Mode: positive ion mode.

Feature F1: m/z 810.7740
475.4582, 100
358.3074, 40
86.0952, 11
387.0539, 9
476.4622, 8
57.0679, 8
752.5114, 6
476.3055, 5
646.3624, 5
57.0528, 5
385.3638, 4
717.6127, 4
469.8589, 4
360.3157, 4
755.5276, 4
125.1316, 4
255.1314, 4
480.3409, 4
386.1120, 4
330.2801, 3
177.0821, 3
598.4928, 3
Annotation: Not annotated. RT 1012 s.

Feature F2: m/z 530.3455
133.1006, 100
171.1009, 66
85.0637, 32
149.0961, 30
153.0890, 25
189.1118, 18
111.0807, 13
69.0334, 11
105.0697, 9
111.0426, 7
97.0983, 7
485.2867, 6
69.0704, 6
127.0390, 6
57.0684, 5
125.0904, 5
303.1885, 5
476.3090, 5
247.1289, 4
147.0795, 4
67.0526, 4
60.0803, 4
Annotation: Likely formula C31H44O6 ([M+NH4]+, ion C31H48NO6+). Class: Benzene and substituted derivatives. Confidence 0.85. RT 1020 s.
Peaks: 57.0684: C4H9+; 67.0526: C5H7+; 69.0334: C4H5O+; 69.0704: C5H9+; 85.0637: C5H9O+; 105.0697: C8H9+; 111.0426: C6H7O2+; 111.0807: C7H11O+; 127.0390: C6H7O3+; 133.1006: C10H13+; 147.0795: C10H11O+; 149.0961: C10H13O+; 153.0890: C9H13O2+; 171.1009: C9H15O3+; 189.1118: C9H17O4+; 247.1289: C15H19O3+; 476.3090: C31H42NO3+ (3 H2O lost); 485.2867: C29H41O6+ (C2H7N lost)

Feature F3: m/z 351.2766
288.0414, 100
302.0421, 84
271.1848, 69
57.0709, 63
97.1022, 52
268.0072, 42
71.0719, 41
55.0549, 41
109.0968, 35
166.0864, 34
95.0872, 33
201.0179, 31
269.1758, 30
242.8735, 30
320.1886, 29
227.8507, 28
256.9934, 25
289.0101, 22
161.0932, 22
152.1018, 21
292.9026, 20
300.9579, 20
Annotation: Unknown. RT 1078 s.

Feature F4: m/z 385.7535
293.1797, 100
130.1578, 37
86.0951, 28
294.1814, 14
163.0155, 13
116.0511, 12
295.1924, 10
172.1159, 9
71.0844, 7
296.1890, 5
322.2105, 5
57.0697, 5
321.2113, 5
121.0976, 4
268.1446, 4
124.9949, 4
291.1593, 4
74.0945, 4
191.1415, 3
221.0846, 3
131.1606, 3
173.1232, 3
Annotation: Unknown. RT 1082 s.

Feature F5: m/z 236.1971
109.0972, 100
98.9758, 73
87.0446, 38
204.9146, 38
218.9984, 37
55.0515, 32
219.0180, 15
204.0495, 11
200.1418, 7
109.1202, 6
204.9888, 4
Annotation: Composition C13H27NNaO+; not identified further. This ion alone may not settle the call. Some main peaks are unassigned, so the spectrum may be mixed. RT 1006 s.

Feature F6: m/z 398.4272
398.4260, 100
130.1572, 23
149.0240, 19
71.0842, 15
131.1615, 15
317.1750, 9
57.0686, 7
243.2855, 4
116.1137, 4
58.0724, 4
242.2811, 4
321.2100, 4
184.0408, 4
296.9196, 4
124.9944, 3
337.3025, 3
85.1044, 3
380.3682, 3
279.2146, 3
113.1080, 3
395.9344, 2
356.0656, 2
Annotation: Unknown. RT 1011 s.

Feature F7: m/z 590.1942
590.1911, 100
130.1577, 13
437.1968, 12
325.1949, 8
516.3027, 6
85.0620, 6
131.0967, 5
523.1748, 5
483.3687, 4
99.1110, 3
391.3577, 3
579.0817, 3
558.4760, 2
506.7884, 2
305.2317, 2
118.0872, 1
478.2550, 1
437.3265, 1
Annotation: No confident match or formula. RT 1058 s.

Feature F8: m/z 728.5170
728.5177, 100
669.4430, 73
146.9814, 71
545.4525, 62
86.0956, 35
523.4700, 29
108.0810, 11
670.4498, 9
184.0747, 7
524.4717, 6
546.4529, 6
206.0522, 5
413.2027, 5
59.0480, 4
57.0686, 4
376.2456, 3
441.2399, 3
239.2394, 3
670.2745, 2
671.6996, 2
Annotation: Likely formula C38H76NO8P ([M+Na]+, ion C38H76NNaO8P+). Class: Glycerophospholipids. Confidence 0.73. RT 1051 s.
Peaks: 57.0686: C4H9+; 59.0480: C3H7O+; 86.0956: C5H12N+; 108.0810: C7H10N+; 146.9814: C2H5NaO4P+; 184.0747: C12H10NO+; 206.0522: C5H14NNaO4P+; 413.2027: C19H35NaO6P+; 669.4430: C35H67NaO8P+ (C3H9N lost); 728.5177: C38H76NNaO8P+ precursor

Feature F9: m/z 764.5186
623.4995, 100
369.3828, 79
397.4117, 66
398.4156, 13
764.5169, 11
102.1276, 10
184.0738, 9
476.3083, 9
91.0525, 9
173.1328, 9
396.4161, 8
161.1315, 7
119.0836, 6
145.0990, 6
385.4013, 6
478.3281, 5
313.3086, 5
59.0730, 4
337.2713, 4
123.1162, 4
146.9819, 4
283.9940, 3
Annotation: Ion formula probably C43H75NO8P+. Some main peaks are unassigned, so the spectrum may be mixed. RT 1069 s.

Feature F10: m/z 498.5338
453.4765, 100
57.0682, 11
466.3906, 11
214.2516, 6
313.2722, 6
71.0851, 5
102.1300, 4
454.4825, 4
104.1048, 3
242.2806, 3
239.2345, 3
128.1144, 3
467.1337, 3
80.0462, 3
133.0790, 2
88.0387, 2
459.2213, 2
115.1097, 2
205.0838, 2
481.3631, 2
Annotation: Losses from the precursor: C2H7N to 453.4765. Formula candidates: C31H68N3O+ 0.10. RT 1071 s.

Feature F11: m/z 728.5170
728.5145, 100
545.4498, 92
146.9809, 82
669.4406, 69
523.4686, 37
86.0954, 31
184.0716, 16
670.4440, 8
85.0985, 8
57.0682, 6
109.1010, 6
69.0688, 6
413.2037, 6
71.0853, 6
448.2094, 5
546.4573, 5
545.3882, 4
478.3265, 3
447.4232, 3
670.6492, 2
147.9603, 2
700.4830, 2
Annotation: Likely formula C38H76NO8P ([M+Na]+, ion C38H76NNaO8P+). Class: Glycerophospholipids. Confidence 0.73. RT 1020 s.
Peaks: 57.0682: C4H9+; 69.0688: C5H9+; 71.0853: C5H11+; 86.0954: C5H12N+; 109.1010: C8H13+; 146.9809: C2H5NaO4P+; 413.2037: C19H35NaO6P+; 448.2094: C18H36NNaO8P+; 669.4406: C35H67NaO8P+ (C3H9N lost); 728.5145: C38H76NNaO8P+ precursor

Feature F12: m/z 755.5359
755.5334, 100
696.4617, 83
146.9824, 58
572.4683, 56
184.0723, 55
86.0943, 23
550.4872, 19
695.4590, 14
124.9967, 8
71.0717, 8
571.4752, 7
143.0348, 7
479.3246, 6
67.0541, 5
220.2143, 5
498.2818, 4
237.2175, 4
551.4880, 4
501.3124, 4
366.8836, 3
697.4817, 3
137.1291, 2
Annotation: Losses from the precursor: C3H9N to 696.4617. RT 1057 s.

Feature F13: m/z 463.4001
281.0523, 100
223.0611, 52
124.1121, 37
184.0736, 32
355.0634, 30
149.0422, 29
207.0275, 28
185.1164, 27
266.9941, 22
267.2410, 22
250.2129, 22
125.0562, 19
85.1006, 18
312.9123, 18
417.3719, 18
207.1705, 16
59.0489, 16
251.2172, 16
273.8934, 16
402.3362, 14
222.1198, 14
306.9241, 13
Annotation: Unknown. RT 1010 s.

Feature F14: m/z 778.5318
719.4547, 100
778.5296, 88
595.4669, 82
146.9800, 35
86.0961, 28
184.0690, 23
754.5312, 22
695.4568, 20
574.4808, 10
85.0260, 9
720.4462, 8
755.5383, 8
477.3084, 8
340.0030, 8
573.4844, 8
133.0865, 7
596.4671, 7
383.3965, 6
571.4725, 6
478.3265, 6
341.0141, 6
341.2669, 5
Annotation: Losses from the precursor: C3H9N to 719.4547. RT 1047 s.

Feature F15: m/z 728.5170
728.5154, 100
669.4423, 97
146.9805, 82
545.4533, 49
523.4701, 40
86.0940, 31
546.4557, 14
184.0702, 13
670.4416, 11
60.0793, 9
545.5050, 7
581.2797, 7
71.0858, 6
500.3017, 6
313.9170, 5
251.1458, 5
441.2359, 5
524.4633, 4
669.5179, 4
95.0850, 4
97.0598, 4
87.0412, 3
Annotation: Likely formula C38H76NO8P ([M+Na]+, ion C38H76NNaO8P+). Class: Glycerophospholipids. Confidence 0.73. RT 1082 s.
Peaks: 60.0793: C3H10N+; 71.0858: C5H11+; 95.0850: C7H11+; 146.9805: C2H5NaO4P+; 441.2359: C21H39NaO6P+; 669.4423: C35H67NaO8P+ (C3H9N lost); 670.4416: C34H66NNaO8P+ (C4H10 lost); 728.5154: C38H76NNaO8P+ precursor

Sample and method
Organism or sample type: Mus musculus
Instrument: 6545 Q-TOF LC/MS
Preparation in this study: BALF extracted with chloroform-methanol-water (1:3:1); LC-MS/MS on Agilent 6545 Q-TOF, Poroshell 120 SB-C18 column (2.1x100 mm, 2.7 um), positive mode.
Sample metadata: health: ARDS model; treatment: LPS ARDS plus IL10 engineered EVs; extract: chloroform-methanol-water (1:3:1); latitude and longitude as deposited: 40.00 N, 83.02 W; material: bronchoalveolar lavage fluid
Study: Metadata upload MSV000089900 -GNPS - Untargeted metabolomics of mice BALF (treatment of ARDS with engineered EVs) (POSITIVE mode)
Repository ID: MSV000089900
